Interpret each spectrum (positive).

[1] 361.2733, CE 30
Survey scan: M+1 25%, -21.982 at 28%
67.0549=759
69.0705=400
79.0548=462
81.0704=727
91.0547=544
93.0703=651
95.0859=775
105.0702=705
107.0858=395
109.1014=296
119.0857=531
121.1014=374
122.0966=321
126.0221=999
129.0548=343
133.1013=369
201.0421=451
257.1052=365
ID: The ion is C23H37O3+. (p = 1.00). Observed at 13.4 min.
Fragment ions: 133.1013 C10H13+; 129.0548 C6H9O3+; 121.1014 C9H13+; 119.0857 C9H11+; 109.1014 C8H13+; 107.0858 C8H11+; 105.0702 C8H9+; 95.0859 C7H11+; 93.0703 C7H9+; 91.0547 C7H7+; 81.0704 C6H9+; 79.0548 C6H7+; 69.0705 C5H9+; 67.0549 C5H7+

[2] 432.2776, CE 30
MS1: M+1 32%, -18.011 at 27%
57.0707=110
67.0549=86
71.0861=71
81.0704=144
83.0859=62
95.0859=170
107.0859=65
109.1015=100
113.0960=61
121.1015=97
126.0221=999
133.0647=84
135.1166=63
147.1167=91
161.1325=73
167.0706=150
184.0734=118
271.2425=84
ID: Tentatively the lipid FA 20:2;O amide of taurine (C22H41NO5S, [M+H]+). (p = 0.52). Observed at 13.4 min.
Fragment ions: 271.2425 C20H31+ (C2H11NO5S lost); 184.0734 C9H12O4+•; 167.0706 C9H11O3+; 161.1325 C12H17+; 147.1167 C11H15+; 135.1166 C10H15+; 133.0647 C9H9O+; 126.0221 C2H8NO3S+; 121.1015 C9H13+; 113.0960 C7H13O+; 109.1015 C8H13+; 107.0859 C8H11+; 95.0859 C7H11+; 83.0859 C6H11+; 81.0704 C6H9+; 71.0861 C5H11+; 67.0549 C5H7+; 57.0707 C4H9+

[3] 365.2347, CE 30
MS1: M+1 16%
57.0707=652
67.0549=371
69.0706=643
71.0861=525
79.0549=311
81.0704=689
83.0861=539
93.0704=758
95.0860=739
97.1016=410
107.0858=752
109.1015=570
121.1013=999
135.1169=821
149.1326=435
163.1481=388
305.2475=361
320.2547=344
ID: Low-mass fragments fit 163.1481 C12H19+, 149.1326 C11H17+, 135.1169 C10H15+, 121.1013 C9H13+, 109.1015 C8H13+, 107.0858 C8H11+, 97.1016 C7H13+, 95.0860 C7H11+, 93.0704 C7H9+, 83.0861 C6H11+, 81.0704 C6H9+, 79.0549 C6H7+, 71.0861 C5H11+, 69.0706 C5H9+, 67.0549 C5H7+. Tentative formulas, best first: C18H37O5S+, score 0.15. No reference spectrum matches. Observed at 13.4 min.

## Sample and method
Source: Mus musculus
Instrument: Thermo Q Exactive Orbitrap
Study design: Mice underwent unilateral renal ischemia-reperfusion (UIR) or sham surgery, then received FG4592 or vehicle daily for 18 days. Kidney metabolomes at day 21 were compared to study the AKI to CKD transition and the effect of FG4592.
Strain: C57BL/6
Treatment: sham surgery
Time: day 21 after surgery
Material: kidney
Method: positive mode
Data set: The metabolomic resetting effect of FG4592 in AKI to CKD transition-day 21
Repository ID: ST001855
